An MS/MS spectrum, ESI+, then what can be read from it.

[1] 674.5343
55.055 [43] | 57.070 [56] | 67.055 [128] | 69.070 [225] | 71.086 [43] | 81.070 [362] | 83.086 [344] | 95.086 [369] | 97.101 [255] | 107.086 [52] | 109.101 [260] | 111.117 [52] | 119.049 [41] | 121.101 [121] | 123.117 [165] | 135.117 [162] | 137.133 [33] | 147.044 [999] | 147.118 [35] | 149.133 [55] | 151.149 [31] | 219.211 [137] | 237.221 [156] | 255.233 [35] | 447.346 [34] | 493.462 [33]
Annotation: Low-mass fragments fit 149.133 C11H17+, 123.117 C9H15+, 111.117 C8H15+, 109.101 C8H13+, 107.086 C8H11+, 97.101 C7H13+, 95.086 C7H11+, 83.086 C6H11+, 81.070 C6H9+, 69.070 C5H9+, 67.055 C5H7+, 57.070 C4H9+. Elutes at 6.5 min.

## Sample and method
Source given for the study: environmental samples
MS platform: Q Exactive
Study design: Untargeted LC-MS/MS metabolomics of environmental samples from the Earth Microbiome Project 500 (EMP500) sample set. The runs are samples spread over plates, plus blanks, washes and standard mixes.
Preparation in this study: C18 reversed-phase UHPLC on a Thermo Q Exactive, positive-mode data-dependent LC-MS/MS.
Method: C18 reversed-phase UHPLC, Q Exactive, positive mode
Title: EMP 500 Metabolomics
Repository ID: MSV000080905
